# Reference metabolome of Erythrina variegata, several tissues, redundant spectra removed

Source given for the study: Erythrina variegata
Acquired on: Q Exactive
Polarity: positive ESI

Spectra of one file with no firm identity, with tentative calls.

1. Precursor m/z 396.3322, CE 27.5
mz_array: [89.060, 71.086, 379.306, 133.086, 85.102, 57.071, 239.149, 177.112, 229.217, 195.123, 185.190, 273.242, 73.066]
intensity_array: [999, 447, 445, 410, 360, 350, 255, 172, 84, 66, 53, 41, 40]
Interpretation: [M+NH4]+ of C20H42O6; a weak lead is 2-[2-[2-[2-(2-decoxyethoxy)ethoxy]ethoxy]ethoxy]ethanol, CCCCCCCCCCOCCOCCOCCOCCOCCO or something close to it.
Peaks:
- 57.071 C4H9+
- 71.086 C5H11+
- 73.066 C4H9O+
- 85.102 C6H13+
- 89.060 C4H9O2+
- 133.086 C6H13O3+
- 177.112 C8H17O4+
- 185.190 C12H25O+
- 195.123 C8H19O5+
- 239.149 C10H23O6+ loss of C10H23N
- 379.306 C20H43O6+ loss of NH3
Ranked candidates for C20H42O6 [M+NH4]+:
- 2-[2-[2-[2-(2-decoxyethoxy)ethoxy]ethoxy]ethoxy]ethanol, CCCCCCCCCCOCCOCCOCCOCCOCCO, p=52%
- CCCCC(C)CCCCOCCOCCOCCOCCOCCO, p=6%
- CCCCCCC(C)CCOCCOCCOCCOCCOCCO, p=5%
- CC(C)CCCCCCCOCCOCCOCCOCCOCCO, p=4%
- CCCCCC(C)CCCOCCOCCOCCOCCOCCO, p=4%
- not listed, p=29%

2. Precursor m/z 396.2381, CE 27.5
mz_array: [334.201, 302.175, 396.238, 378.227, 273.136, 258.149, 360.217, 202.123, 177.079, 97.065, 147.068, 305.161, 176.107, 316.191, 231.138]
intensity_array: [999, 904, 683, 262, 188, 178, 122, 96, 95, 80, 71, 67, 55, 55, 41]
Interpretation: C21H34NO6+; most likely C21H33NO6 as [M+H]+. No structure assigned.
Peaks:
- 97.065 C6H9O+
- 176.107 C11H14NO+
- 202.123 C13H16NO+ loss of C8H18O5
- 231.138 C15H19O2+ loss of C6H15NO4
- 302.175 C18H24NO3+ loss of C3H10O3
- 316.191 C19H26NO3+ loss of C2H8O3
- 334.201 C19H28NO4+ loss of C2H6O2
- 360.217 C21H30NO4+ loss of 2 H2O
- 378.227 C21H32NO5+ loss of H2O
- 396.238 C21H34NO6+ precursor

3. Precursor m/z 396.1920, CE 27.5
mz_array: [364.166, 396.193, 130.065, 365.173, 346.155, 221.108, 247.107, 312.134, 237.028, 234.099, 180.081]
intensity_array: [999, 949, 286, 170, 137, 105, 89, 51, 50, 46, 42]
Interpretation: C22H26N3O4+; most likely C22H25N3O4 as [M+H]+. No structure assigned.
Peaks:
- 130.065 C9H8N+
- 180.081 C13H10N+
- 221.108 C15H13N2+ loss of C7H13NO4
- 247.107 C13H15N2O3+ loss of C9H11NO
- 312.134 C17H18N3O3+ loss of C5H8O
- 346.155 C21H20N3O2+ loss of CH6O2
- 364.166 C21H22N3O3+ loss of CH4O
- 365.173 C21H23N3O3+•
- 396.193 C22H26N3O4+ precursor

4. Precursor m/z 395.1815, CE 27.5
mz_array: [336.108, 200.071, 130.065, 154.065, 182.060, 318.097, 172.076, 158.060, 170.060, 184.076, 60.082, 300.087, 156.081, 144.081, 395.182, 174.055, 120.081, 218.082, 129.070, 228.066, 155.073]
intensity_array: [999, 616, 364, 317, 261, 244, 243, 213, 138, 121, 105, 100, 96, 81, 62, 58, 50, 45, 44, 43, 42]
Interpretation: Precursor loses C3H9N to 336.108. Ranked ion formulas (unconfirmed): C19H27N2O7+ (93% of fragment height). If right, neutral C19H26N2O7, [M+H]+. If C19H27N2O7+: main product ions: 336.108 C16H18NO7+, 318.097 C16H16NO6+, 300.087 C16H14NO5+, 218.082 C12H12NO3+, 200.071 C12H10NO2+, 184.076 C12H10NO+, 182.060 C12H8NO+, 174.055 C10H8NO2+, 172.076 C11H10NO+, 170.060 C11H8NO+, 158.060 C10H8NO+, 156.081 C11H10N+, 154.065 C11H8N+, 144.081 C10H10N+, 130.065 C9H8N+, 129.070 C10H9+, 120.081 C8H10N+, 60.082 C3H10N+.

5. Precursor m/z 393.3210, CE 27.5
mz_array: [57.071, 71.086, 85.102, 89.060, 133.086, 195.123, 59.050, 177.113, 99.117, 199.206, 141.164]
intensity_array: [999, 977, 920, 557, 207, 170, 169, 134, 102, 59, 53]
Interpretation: [M+H]+ of C21H44O6; a weak lead is 2-[2-[2-[2-(2-undecoxyethoxy)ethoxy]ethoxy]ethoxy]ethanol, CCCCCCCCCCCOCCOCCOCCOCCOCCO or something close to it.
Peaks:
- 57.071 C4H9+
- 59.050 C3H7O+
- 71.086 C5H11+
- 85.102 C6H13+
- 99.117 C7H15+
- 141.164 C10H21+
- 195.123 C8H19O5+ loss of C13H26O
- 199.206 C13H27O+ loss of C8H18O5
Ranked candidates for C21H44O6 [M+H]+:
- 2-[2-[2-[2-(2-undecoxyethoxy)ethoxy]ethoxy]ethoxy]ethanol, CCCCCCCCCCCOCCOCCOCCOCCOCCO, p=69%
- not listed, p=31%

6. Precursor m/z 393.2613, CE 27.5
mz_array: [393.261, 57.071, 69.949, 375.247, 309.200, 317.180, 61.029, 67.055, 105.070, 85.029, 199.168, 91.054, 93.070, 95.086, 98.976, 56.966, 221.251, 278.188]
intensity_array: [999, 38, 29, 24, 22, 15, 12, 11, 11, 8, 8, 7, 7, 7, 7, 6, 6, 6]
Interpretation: Low-mass fragments fit 105.070 C8H9+, 95.086 C7H11+, 93.070 C7H9+, 91.054 C7H7+, 85.029 C4H5O2+, 67.055 C5H7+, 61.029 C2H5O2+.

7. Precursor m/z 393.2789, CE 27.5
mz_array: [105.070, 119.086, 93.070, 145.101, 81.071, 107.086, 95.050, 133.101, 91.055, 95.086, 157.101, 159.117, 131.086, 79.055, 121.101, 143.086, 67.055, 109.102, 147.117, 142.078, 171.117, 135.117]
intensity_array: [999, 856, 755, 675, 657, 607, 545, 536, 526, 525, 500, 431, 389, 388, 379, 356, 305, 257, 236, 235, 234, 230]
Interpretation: C27H37O2+; most likely C27H36O2 as [M+H]+. No structure assigned. Class: Prenol lipids.
Peaks:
- 67.055 C5H7+
- 79.055 C6H7+
- 81.071 C6H9+
- 91.055 C7H7+
- 93.070 C7H9+
- 95.050 C6H7O+
- 95.086 C7H11+
- 105.070 C8H9+
- 107.086 C8H11+
- 109.102 C8H13+
- 119.086 C9H11+
- 121.101 C9H13+
- 131.086 C10H11+
- 133.101 C10H13+
- 135.117 C10H15+
- 142.078 C11H10+•
- 143.086 C11H11+
- 145.101 C11H13+
- 147.117 C11H15+
- 157.101 C12H13+
- 159.117 C12H15+
- 171.117 C13H15+
Ranked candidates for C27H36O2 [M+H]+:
- 3-hydroxy-10'-apo-alpha-carotenal, CC(C=CC=O)=CC=CC=C(C)C=CC=C(C)C=CC1C(C)=CC(O)CC1(C)C, p=37%
- not listed, p=63%

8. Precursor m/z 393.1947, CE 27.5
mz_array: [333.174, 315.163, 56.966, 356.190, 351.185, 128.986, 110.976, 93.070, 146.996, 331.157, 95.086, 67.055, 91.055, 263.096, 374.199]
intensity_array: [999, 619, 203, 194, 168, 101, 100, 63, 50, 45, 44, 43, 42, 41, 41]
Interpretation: Precursor loses C2H2O to 351.185, C2H4O2 to 333.174. Low-mass fragments fit 93.070 C7H9+.

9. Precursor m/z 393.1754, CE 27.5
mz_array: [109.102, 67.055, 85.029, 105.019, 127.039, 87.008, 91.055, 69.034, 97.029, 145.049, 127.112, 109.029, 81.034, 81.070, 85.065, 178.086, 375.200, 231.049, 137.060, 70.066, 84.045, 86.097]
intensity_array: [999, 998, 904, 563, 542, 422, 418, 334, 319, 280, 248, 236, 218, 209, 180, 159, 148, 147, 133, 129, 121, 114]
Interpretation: Low-mass fragments fit 127.112 C8H15O+, 127.039 C6H7O3+, 109.102 C8H13+, 109.029 C6H5O2+, 105.019 C3H5O4+, 97.029 C5H5O2+, 91.055 C7H7+, 87.008 C3H3O3+, 86.097 C5H12N+, 85.065 C5H9O+, 85.029 C4H5O2+, 84.045 C4H6NO+, 81.070 C6H9+, 81.034 C5H5O+, 70.066 C4H8N+.

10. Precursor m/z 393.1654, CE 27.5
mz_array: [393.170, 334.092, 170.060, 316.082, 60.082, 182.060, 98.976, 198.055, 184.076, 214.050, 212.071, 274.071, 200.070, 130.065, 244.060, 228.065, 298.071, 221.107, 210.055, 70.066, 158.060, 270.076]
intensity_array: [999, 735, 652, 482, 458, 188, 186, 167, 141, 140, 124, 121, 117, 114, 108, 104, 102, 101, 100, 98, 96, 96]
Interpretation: Precursor loses C3H9N to 334.092. Low-mass fragments fit 130.065 C9H8N+. Ranked ion formulas (unconfirmed): C19H25N2O7+ (73% of fragment height).

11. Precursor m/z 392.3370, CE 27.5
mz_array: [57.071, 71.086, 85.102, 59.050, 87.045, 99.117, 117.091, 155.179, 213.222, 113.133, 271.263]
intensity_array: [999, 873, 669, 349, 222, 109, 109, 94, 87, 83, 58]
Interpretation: C21H46NO5+; most likely C21H42O5 as [M+NH4]+. No structure assigned.
Peaks:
- 57.071 C4H9+
- 59.050 C3H7O+
- 71.086 C5H11+
- 85.102 C6H13+
- 87.045 C4H7O2+
- 99.117 C7H15+
- 113.133 C8H17+
- 117.091 C6H13O2+
- 155.179 C11H23+
- 213.222 C14H29O+ loss of C7H17NO4
- 271.263 C17H35O2+ loss of C4H11NO3

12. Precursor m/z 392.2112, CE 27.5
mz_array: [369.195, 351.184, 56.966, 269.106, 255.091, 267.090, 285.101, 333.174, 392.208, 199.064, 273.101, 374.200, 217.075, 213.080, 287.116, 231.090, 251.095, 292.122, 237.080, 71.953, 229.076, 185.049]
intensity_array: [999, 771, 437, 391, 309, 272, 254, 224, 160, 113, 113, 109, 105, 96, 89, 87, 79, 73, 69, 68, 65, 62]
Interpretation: Probably not a sample metabolite as such: calcium adduct ion, CaC17H37N2O3Cl+.

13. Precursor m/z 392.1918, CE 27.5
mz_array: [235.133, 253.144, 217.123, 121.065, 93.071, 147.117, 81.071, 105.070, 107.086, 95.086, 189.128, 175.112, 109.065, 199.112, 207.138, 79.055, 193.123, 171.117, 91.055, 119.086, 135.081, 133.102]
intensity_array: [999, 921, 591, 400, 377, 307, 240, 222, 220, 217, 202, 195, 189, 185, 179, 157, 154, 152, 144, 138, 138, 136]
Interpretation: [M+NH4]+ of C17H26O9; a weak lead is CC(CC=CCC(C)C(CC(=O)O)OC(=O)CC(=O)O)C(O)CC(=O)O or something close to it. Class: Carboxylic acids and derivatives.
Peaks:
- 79.055 C6H7+
- 81.071 C6H9+
- 91.055 C7H7+
- 93.071 C7H9+
- 95.086 C7H11+
- 105.070 C8H9+
- 107.086 C8H11+
- 109.065 C7H9O+
- 119.086 C9H11+
- 121.065 C8H9O+
- 133.102 C10H13+
- 135.081 C9H11O+
- 147.117 C11H15+
- 171.117 C13H15+
- 175.112 C12H15O+
- 189.128 C13H17O+
- 193.123 C12H17O2+ loss of C5H13NO7
- 199.112 C14H15O+ loss of C3H15NO8
- 207.138 C13H19O2+ loss of C4H11NO7
- 217.123 C14H17O2+ loss of C3H13NO7
- 235.133 C14H19O3+ loss of C3H11NO6
- 253.144 C14H21O4+ loss of C3H9NO5
Ranked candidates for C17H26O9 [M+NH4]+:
- CC(CC=CCC(C)C(CC(=O)O)OC(=O)CC(=O)O)C(O)CC(=O)O, p=62%
- not listed, p=38%

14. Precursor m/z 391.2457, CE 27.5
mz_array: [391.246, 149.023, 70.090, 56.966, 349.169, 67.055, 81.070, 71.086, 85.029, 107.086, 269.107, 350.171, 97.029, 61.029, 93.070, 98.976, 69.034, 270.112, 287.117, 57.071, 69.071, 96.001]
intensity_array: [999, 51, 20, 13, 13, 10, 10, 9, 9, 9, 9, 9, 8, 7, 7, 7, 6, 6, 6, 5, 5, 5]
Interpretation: Ion formula probably C21H36NaO5+.
Peaks:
- 57.071 C4H9+
- 61.029 C2H5O2+
- 67.055 C5H7+
- 69.034 C4H5O+
- 69.071 C5H9+
- 71.086 C5H11+
- 81.070 C6H9+
- 85.029 C4H5O2+
- 93.070 C7H9+
- 97.029 C5H5O2+
- 107.086 C8H11+
- 149.023 C8H5O3+
- 391.246 C21H36NaO5+ precursor
Ranked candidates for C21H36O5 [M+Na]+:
- CC(C)OCC(=O)C=CC1CCC2(OCCO2)C1CCCCCCCO, p=11%
- not listed, p=89%

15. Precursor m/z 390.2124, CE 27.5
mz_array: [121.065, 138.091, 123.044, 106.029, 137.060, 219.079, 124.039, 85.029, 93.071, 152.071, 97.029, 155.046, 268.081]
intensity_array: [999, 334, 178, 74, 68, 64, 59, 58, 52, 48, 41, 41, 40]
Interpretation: Ion formula probably C18H32NO8+.
Peaks:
- 85.029 C4H5O2+
- 93.071 C7H9+
- 97.029 C5H5O2+
- 121.065 C8H9O+
- 123.044 C7H7O2+
- 137.060 C8H9O2+
- 152.071 C8H10NO2+

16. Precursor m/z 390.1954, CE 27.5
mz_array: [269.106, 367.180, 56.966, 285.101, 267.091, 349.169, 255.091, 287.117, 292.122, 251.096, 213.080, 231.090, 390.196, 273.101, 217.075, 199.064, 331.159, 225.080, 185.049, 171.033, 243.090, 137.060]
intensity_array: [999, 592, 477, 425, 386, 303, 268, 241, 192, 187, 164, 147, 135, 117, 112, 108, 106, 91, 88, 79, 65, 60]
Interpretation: Reads as metal adduct ion.

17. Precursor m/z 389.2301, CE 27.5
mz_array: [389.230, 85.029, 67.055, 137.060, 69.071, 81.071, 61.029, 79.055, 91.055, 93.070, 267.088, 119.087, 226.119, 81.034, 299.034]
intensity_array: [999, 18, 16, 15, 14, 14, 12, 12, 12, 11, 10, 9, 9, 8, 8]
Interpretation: Ion formula probably C21H34NaO5+.
Peaks:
- 61.029 C2H5O2+
- 67.055 C5H7+
- 69.071 C5H9+
- 79.055 C6H7+
- 81.034 C5H5O+
- 81.071 C6H9+
- 85.029 C4H5O2+
- 91.055 C7H7+
- 93.070 C7H9+
- 119.087 C9H11+
- 137.060 C8H9O2+
- 389.230 C21H34NaO5+ precursor

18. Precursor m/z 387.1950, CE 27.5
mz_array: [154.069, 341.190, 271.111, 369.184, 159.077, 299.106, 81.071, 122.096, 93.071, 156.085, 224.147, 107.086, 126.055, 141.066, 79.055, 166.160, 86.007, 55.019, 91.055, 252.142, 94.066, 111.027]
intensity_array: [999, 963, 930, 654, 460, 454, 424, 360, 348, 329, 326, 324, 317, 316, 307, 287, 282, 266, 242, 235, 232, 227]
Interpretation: Ion formula probably C18H31N2O5S+.
Peaks:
- 55.019 C3H3O+
- 79.055 C6H7+
- 81.071 C6H9+
- 86.007 C3H4NS+
- 91.055 C7H7+
- 93.071 C7H9+
- 94.066 C6H8N+
- 107.086 C8H11+
- 111.027 C6H7S+
- 122.096 C8H12N+
- 126.055 C6H8NO2+
- 141.066 C6H9N2O2+
- 154.069 C8H12NS+
- 156.085 C8H14NS+
- 159.077 C6H11N2O3+
- 166.160 C11H20N+
- 224.147 C13H22NS+ loss of C5H9NO5
- 252.142 C14H22NOS+ loss of C4H9NO4
- 271.111 C12H19N2O3S+ loss of C6H12O2
- 299.106 C13H19N2O4S+ loss of C5H12O
- 341.190 C17H29N2O3S+ loss of CH2O2
- 369.184 C18H29N2O4S+ loss of H2O
Ranked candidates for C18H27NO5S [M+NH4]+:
- O=C1CCCCC=CCCCC2CC(CC(O)(C3CSC(=O)N3)O2)O1, p=15%
- not listed, p=85%

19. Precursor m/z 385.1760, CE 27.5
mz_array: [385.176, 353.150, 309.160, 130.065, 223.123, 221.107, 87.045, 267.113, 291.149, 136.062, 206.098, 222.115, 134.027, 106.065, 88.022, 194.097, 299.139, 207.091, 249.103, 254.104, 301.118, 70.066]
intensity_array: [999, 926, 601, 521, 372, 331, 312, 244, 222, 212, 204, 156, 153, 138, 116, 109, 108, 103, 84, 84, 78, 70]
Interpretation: C21H25N2O5+; most likely C21H24N2O5 as [M+H]+. No structure assigned.
Peaks:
- 70.066 C4H8N+
- 87.045 C4H7O2+
- 106.065 C7H8N+
- 130.065 C9H8N+
- 194.097 C14H12N+ loss of C7H13NO5
- 207.091 C14H11N2+ loss of C7H14O5
- 221.107 C15H13N2+ loss of C6H12O5
- 222.115 C15H14N2+•
- 223.123 C15H15N2+ loss of C6H10O5
- 249.103 C16H13N2O+ loss of C5H12O4
- 267.113 C16H15N2O2+ loss of C5H10O3
- 291.149 C19H19N2O+ loss of C2H6O4
- 299.139 C17H19N2O3+ loss of C4H6O2
- 301.118 C16H17N2O4+ loss of C5H8O
- 309.160 C19H21N2O2+ loss of C2H4O3
- 353.150 C20H21N2O4+ loss of CH4O
- 385.176 C21H25N2O5+ precursor

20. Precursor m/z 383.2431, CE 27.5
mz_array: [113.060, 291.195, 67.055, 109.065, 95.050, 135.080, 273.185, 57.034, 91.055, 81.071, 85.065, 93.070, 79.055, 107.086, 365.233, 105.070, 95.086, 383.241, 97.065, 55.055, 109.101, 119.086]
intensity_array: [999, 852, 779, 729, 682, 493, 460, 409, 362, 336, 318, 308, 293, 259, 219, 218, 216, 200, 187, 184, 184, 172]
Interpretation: C21H35O6+; most likely C21H34O6 as [M+H]+. No structure assigned.
Peaks:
- 55.055 C4H7+
- 57.034 C3H5O+
- 67.055 C5H7+
- 79.055 C6H7+
- 81.071 C6H9+
- 85.065 C5H9O+
- 91.055 C7H7+
- 93.070 C7H9+
- 95.050 C6H7O+
- 95.086 C7H11+
- 97.065 C6H9O+
- 105.070 C8H9+
- 107.086 C8H11+
- 109.065 C7H9O+
- 109.101 C8H13+
- 113.060 C6H9O2+
- 119.086 C9H11+
- 135.080 C9H11O+
- 273.185 C18H25O2+ loss of C3H10O4
- 291.195 C18H27O3+ loss of C3H8O3
- 365.233 C21H33O5+ loss of H2O
- 383.241 C21H35O6+ precursor

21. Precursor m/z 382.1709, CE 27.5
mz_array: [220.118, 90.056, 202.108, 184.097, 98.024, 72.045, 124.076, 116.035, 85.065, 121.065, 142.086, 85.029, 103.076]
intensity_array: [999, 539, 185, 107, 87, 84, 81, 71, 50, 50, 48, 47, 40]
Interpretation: [M+H]+ of C15H27NO10; a weak lead is CC(C)(COC1OC(CO)C(O)C(O)C1O)C(O)C(=O)NCCC(=O)O or something close to it.
Peaks:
- 72.045 C3H6NO+
- 85.029 C4H5O2+
- 85.065 C5H9O+
- 90.056 C3H8NO2+
- 98.024 C4H4NO2+
- 103.076 C5H11O2+
- 116.035 C4H6NO3+
- 121.065 C8H9O+
- 124.076 C7H10NO+
- 142.086 C7H12NO2+
- 184.097 C9H14NO3+ loss of C6H14O7
- 202.108 C9H16NO4+ loss of C6H12O6
- 220.118 C9H18NO5+ loss of C6H10O5
Ranked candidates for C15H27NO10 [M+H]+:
- CC(C)(COC1OC(CO)C(O)C(O)C1O)C(O)C(=O)NCCC(=O)O, p=23%
- not listed, p=77%

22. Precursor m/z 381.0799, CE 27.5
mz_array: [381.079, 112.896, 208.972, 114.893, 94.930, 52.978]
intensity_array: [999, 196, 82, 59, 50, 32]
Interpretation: Reads as inorganic or metal-containing ion.
